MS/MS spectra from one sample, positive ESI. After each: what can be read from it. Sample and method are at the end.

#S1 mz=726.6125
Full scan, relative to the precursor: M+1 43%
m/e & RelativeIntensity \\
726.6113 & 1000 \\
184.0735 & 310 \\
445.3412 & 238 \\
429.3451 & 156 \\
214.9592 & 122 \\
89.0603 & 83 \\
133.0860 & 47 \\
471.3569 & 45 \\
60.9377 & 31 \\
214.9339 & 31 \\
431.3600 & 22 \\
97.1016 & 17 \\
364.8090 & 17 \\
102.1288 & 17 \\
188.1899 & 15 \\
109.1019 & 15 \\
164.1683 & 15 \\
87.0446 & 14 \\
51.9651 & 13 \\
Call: Small ions: 97.1016 C7H13+, 89.0603 C4H9O2+. RT = 7.6 min

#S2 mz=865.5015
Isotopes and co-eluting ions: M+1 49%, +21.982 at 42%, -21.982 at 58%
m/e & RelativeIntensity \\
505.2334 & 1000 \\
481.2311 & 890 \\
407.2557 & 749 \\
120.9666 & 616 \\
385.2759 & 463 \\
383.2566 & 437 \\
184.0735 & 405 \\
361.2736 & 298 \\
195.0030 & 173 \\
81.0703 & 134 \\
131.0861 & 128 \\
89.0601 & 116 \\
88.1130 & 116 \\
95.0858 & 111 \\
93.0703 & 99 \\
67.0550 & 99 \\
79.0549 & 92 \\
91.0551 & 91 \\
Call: Small ions: 131.0861 C10H11+, 95.0858 C7H11+, 93.0703 C7H9+, 91.0551 C7H7+, 89.0601 C4H9O2+, 88.1130 C5H14N+, 81.0703 C6H9+, 79.0549 C6H7+, 67.0550 C5H7+. RT = 7.4 min

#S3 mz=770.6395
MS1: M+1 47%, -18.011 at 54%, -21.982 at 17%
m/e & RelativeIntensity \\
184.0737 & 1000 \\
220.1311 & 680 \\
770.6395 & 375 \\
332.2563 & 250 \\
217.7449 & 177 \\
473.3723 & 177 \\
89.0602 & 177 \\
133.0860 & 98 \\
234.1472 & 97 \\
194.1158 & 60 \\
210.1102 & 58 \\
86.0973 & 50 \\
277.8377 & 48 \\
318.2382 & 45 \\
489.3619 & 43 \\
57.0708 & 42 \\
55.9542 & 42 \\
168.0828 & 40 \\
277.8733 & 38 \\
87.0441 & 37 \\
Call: Small ions: 89.0602 C4H9O2+, 86.0973 C5H12N+. RT = 7.6 min

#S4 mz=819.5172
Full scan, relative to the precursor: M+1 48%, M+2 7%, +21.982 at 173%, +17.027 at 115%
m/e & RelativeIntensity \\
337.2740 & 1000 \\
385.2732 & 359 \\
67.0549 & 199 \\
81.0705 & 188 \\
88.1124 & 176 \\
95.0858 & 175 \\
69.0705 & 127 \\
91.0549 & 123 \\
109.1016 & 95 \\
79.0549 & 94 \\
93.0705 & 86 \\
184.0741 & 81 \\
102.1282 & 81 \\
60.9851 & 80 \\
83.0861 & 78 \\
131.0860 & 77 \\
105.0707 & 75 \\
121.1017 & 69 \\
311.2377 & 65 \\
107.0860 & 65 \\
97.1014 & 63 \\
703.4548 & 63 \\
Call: Best ion formula, uncertain: C46H76O10P+. RT = 7.6 min.
Annotated peaks: 67.0549 = C5H7+ | 69.0705 = C5H9+ | 79.0549 = C6H7+ | 81.0705 = C6H9+ | 83.0861 = C6H11+ | 91.0549 = C7H7+ | 93.0705 = C7H9+ | 95.0858 = C7H11+ | 97.1014 = C7H13+ | 105.0707 = C8H9+ | 107.0860 = C8H11+ | 109.1016 = C8H13+ | 121.1017 = C9H13+ | 131.0860 = C10H11+ | 311.2377 = C22H31O+ | 337.2740 = C21H37O3+ | 385.2732 = C18H42O6P+ | 703.4548 = C37H68O10P+

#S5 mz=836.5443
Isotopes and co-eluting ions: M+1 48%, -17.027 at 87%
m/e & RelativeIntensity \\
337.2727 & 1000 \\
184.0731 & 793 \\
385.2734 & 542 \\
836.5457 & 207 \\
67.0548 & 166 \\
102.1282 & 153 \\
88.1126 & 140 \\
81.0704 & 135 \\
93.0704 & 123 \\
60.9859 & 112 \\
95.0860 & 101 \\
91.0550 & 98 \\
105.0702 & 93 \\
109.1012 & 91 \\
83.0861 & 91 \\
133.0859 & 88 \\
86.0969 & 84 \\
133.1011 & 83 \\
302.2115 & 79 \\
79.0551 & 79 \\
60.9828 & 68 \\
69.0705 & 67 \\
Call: Best ion formula, uncertain: C46H79NO10P+. Class: Glycerophospholipids. (p = 0.74). RT = 7.6 min.
Annotated peaks: 67.0548 = C5H7+ | 69.0705 = C5H9+ | 79.0551 = C6H7+ | 81.0704 = C6H9+ | 83.0861 = C6H11+ | 86.0969 = C5H12N+ | 88.1126 = C5H14N+ | 91.0550 = C7H7+ | 93.0704 = C7H9+ | 95.0860 = C7H11+ | 102.1282 = C6H16N+ | 105.0702 = C8H9+ | 109.1012 = C8H13+ | 133.1011 = C10H13+ | 184.0731 = C5H15NO4P+ | 302.2115 = C19H28NO2+ | 385.2734 = C18H42O6P+ | 836.5457 = precursor

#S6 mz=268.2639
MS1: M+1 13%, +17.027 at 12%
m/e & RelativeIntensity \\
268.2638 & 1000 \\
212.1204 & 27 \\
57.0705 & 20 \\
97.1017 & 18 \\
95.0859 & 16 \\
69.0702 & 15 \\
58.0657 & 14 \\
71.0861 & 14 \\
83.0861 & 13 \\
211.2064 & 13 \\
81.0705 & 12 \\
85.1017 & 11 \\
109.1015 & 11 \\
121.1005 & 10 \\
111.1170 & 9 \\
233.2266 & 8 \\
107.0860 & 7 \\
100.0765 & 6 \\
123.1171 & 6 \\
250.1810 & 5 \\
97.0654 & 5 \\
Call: Ion formula C17H34NO+; adduct and structure open. (p = 1.00). RT = 7.4 min.
Annotated peaks: 57.0705 = C4H9+ | 58.0657 = C3H8N+ | 69.0702 = C5H9+ | 71.0861 = C5H11+ | 81.0705 = C6H9+ | 83.0861 = C6H11+ | 85.1017 = C6H13+ | 95.0859 = C7H11+ | 97.0654 = C6H9O+ | 97.1017 = C7H13+ | 100.0765 = C5H10NO+ | 107.0860 = C8H11+ | 109.1015 = C8H13+ | 111.1170 = C8H15+ | 123.1171 = C9H15+ | 211.2064 = C14H27O+ | 233.2266 = C17H29+ | 268.2638 = precursor

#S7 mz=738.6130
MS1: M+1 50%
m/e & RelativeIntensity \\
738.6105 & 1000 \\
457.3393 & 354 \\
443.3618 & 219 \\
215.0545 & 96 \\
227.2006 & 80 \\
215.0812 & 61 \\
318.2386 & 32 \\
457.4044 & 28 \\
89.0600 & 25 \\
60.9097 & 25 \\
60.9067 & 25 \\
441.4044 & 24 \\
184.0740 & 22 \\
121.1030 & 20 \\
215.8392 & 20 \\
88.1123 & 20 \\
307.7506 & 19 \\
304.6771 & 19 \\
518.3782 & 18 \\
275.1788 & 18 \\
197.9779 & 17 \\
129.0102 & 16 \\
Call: Small ions: 89.0600 C4H9O2+, 88.1123 C5H14N+. RT = 7.7 min

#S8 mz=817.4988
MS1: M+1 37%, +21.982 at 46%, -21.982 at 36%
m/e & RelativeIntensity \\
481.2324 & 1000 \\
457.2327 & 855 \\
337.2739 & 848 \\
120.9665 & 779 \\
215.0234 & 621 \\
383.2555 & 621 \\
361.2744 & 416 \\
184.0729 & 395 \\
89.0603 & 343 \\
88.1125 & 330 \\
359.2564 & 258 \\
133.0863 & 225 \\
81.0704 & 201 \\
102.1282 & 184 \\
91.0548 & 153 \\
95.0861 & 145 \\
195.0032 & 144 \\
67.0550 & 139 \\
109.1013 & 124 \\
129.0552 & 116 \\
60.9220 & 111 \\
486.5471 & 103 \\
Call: Small ions: 133.0863 C6H13O3+, 129.0552 C6H9O3+, 109.1013 C8H13+, 102.1282 C6H16N+, 95.0861 C7H11+, 91.0548 C7H7+, 89.0603 C4H9O2+, 88.1125 C5H14N+, 81.0704 C6H9+, 67.0550 C5H7+. RT = 7.8 min

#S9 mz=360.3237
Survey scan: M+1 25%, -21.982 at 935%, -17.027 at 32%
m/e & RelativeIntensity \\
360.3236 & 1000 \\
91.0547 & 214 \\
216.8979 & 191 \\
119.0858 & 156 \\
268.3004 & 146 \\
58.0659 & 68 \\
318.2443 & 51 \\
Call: Tentatively the lipid FA 22:1 amide (C22H43NO, [M+Na]+). This ion alone may not settle the call. (p = 0.91). RT = 7.4 min.
Annotated peaks: 58.0659 = C3H8N+ | 91.0547 = C7H7+ | 119.0858 = C9H11+ | 268.3004 = C18H38N+ | 360.3236 = precursor

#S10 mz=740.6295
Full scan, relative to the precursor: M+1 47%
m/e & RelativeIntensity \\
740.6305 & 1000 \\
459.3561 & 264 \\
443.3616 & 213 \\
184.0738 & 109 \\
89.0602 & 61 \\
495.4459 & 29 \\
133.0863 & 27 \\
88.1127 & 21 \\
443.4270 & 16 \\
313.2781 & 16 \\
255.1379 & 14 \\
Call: Small ions: 133.0863 C6H13O3+, 89.0602 C4H9O2+, 88.1127 C5H14N+. RT = 7.7 min

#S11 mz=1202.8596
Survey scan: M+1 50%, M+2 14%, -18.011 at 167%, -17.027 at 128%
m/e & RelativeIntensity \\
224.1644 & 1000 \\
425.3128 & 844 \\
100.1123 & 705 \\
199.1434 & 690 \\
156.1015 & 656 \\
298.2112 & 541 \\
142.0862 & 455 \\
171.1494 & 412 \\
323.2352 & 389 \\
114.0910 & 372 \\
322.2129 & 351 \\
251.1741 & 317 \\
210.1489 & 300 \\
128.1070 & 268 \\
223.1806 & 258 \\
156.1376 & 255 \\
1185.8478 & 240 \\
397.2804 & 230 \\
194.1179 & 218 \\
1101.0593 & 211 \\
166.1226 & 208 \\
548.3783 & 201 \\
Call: Small ions: 100.1123 C6H14N+. RT = 7.5 min

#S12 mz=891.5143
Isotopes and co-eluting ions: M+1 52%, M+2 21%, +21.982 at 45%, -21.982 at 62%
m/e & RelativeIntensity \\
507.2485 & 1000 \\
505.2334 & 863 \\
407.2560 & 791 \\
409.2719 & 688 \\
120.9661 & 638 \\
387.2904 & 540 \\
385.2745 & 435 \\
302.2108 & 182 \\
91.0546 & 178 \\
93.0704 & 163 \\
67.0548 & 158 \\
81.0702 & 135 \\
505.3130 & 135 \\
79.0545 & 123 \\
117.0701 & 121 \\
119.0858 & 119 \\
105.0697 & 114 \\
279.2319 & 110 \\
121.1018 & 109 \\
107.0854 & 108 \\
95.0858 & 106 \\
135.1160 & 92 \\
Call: Likely formula C50H77O10P ([M+Na]+, ion C50H77NaO10P+). Class: Glycerophospholipids. (p = 0.77). RT = 7.9 min.
Annotated peaks: 67.0548 = C5H7+ | 79.0545 = C6H7+ | 81.0702 = C6H9+ | 91.0546 = C7H7+ | 93.0704 = C7H9+ | 95.0858 = C7H11+ | 105.0697 = C8H9+ | 107.0854 = C8H11+ | 117.0701 = C9H9+ | 119.0858 = C9H11+ | 121.1018 = C9H13+ | 279.2319 = C18H31O2+ | 385.2745 = C25H37O3+ | 387.2904 = C25H39O3+ | 505.2334 = C25H39NaO7P+ | 507.2485 = C25H41NaO7P+

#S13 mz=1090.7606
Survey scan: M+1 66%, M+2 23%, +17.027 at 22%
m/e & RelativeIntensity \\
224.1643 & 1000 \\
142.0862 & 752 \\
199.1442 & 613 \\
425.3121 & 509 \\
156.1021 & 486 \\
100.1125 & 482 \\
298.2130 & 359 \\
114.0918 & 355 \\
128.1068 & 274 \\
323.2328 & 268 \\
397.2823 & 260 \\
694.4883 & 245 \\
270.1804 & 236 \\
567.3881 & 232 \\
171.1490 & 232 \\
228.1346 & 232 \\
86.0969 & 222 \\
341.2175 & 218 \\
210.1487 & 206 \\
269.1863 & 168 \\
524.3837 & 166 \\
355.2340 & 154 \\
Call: Likely formula C55H99N11O11 ([M+H]+, ion C55H100N11O11+). (p = 0.78). RT = 7.4 min.
Possible structures for C55H99N11O11 [M+H]+ (probability): CCC1NC(=O)CN(C)C(=O)C(C(C)C)N(C)C(=O)C(CC(C)C)N(C)C(=O)C(CC(C)C)N(C)C(=O)C(C)NC(=O)C(C)NC(=O)C(CC(C)C)N(C)C(=O)C(C(C)C)NC(=O)C(CC(C)C)N(C)C(=O)CN(C)C1=O 17% | not listed 83%
Annotated peaks: 86.0969 = C5H12N+ | 100.1125 = C6H14N+ | 114.0918 = C6H12NO+ | 128.1068 = C7H14NO+ | 142.0862 = C7H12NO2+ | 156.1021 = C8H14NO2+ | 171.1490 = C9H19N2O+ | 199.1442 = C10H19N2O2+ | 224.1643 = C11H20N4O+• | 228.1346 = C10H18N3O3+ | 269.1863 = C14H25N2O3+ | 270.1804 = C9H20N9O+ | 298.2130 = C15H28N3O3+

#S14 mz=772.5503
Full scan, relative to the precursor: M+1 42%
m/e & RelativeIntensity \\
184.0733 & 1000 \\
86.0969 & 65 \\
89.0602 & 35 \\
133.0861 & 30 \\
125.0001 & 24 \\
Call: Probably PC 34:3;O, C42H78NO9P, as [M+H]+. (p = 0.87). RT = 7.4 min.
Annotated peaks: 86.0969 = C5H12N+ | 184.0733 = C5H15NO4P+

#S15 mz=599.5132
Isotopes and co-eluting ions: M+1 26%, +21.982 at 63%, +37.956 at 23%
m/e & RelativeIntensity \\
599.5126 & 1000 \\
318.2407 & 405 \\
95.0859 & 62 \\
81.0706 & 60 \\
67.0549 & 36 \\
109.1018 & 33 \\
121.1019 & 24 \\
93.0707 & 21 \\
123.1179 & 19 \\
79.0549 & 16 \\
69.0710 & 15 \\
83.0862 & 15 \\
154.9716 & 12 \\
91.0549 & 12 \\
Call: Small ions: 121.1019 C9H13+, 109.1018 C8H13+, 95.0859 C7H11+, 93.0707 C7H9+, 81.0706 C6H9+, 67.0549 C5H7+. RT = 7.7 min

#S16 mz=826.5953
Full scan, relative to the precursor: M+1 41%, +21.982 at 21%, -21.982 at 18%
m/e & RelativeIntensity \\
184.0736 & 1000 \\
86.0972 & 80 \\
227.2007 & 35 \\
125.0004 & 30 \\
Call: Probably PC 38:4;O, C46H84NO9P, as [M+H]+. (p = 0.79). RT = 7.7 min.
Annotated peaks: 86.0972 = C5H12N+ | 184.0736 = C5H15NO4P+

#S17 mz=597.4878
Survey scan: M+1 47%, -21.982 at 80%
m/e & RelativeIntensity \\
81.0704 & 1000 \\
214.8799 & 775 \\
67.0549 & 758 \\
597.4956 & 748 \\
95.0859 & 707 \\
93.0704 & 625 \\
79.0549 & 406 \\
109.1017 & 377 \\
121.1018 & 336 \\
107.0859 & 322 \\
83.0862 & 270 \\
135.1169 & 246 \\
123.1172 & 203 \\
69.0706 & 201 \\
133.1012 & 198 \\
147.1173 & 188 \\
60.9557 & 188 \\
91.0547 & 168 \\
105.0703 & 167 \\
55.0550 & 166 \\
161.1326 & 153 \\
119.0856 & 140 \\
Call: Small ions: 161.1326 C12H17+, 147.1173 C11H15+, 135.1169 C10H15+, 133.1012 C10H13+, 123.1172 C9H15+, 121.1018 C9H13+, 119.0856 C9H11+, 109.1017 C8H13+, 107.0859 C8H11+, 105.0703 C8H9+, 95.0859 C7H11+, 93.0704 C7H9+, 91.0547 C7H7+, 83.0862 C6H11+, 81.0704 C6H9+, 79.0549 C6H7+, 69.0706 C5H9+, 67.0549 C5H7+, 55.0550 C4H7+. RT = 7.8 min

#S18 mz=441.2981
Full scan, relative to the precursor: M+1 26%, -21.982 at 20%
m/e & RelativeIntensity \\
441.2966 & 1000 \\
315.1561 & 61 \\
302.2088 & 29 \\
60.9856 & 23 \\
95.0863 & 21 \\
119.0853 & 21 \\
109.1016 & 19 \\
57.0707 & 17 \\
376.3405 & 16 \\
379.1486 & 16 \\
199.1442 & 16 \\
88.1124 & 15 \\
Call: Best ion formula, uncertain: C26H42NaO4+. A better scan would help confirm this. RT = 7.4 min

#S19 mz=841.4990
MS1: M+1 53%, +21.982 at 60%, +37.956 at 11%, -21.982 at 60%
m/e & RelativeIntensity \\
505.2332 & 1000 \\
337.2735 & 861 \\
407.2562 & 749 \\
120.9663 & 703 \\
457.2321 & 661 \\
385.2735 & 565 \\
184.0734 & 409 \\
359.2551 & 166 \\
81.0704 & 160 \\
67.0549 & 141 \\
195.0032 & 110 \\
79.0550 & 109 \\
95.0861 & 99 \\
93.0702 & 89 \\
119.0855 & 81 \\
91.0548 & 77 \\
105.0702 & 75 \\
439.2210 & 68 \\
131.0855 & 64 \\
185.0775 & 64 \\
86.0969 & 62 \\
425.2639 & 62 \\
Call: Small ions: 131.0855 C10H11+, 119.0855 C9H11+, 105.0702 C8H9+, 95.0861 C7H11+, 93.0702 C7H9+, 91.0548 C7H7+, 86.0969 C5H12N+, 81.0704 C6H9+, 79.0550 C6H7+, 67.0549 C5H7+. RT = 7.5 min

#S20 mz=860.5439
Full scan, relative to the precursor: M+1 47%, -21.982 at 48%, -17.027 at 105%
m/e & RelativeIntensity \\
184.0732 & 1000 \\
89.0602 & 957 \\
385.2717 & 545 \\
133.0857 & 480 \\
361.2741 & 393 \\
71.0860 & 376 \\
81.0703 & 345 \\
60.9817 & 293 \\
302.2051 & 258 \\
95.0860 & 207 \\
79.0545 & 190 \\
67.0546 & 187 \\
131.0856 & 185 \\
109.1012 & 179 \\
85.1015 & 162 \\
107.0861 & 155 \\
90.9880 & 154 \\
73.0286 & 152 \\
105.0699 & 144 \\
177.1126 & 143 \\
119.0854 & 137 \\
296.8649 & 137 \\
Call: Tentatively the lipid PS 42:8 (C48H78NO10P, [M+H]+). (p = 0.54). RT = 7.5 min.
Annotated peaks: 67.0546 = C5H7+ | 71.0860 = C5H11+ | 73.0286 = C3H5O2+ | 79.0545 = C6H7+ | 81.0703 = C6H9+ | 85.1015 = C6H13+ | 95.0860 = C7H11+ | 105.0699 = C8H9+ | 107.0861 = C8H11+ | 109.1012 = C8H13+ | 119.0854 = C9H11+ | 131.0856 = C10H11+ | 184.0732 = C5H15NO4P+ | 361.2741 = C23H37O3+ | 385.2717 = C18H42O6P+

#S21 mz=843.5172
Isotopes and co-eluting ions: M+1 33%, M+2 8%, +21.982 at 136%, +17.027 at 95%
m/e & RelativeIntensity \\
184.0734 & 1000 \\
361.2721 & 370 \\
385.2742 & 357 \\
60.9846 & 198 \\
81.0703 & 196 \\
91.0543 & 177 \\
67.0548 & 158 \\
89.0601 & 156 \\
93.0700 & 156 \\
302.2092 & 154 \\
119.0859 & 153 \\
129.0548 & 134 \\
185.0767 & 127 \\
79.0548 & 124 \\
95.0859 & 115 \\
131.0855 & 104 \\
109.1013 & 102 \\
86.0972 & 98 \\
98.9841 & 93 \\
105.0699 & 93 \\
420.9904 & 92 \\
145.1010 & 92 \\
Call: Small ions: 131.0855 C10H11+, 129.0548 C6H9O3+, 119.0859 C9H11+, 109.1013 C8H13+, 105.0699 C8H9+, 95.0859 C7H11+, 93.0700 C7H9+, 91.0543 C7H7+, 89.0601 C4H9O2+, 86.0972 C5H12N+, 81.0703 C6H9+, 79.0548 C6H7+, 67.0548 C5H7+. RT = 7.5 min

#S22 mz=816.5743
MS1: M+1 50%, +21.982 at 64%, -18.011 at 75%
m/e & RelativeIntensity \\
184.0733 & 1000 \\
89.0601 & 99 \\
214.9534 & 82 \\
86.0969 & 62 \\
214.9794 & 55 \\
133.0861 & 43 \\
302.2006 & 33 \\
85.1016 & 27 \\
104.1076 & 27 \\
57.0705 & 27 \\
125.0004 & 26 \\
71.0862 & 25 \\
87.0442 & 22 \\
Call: Best ion formula, uncertain: C44H83NO10P+. The call may need more than this one scan. (p = 0.60). RT = 7.4 min.
Annotated peaks: 86.0969 = C5H12N+ | 184.0733 = C5H15NO4P+

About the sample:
Source: Mus musculus
Mass spectrometer: Thermo Q Exactive HF-X Orbitrap
Strain: C57BL/6J
Extract: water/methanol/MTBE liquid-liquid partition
Genotype: wild type
Material: liver
Method: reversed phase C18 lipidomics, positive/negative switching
This injection: experimental factor(s): p53 +/+
Data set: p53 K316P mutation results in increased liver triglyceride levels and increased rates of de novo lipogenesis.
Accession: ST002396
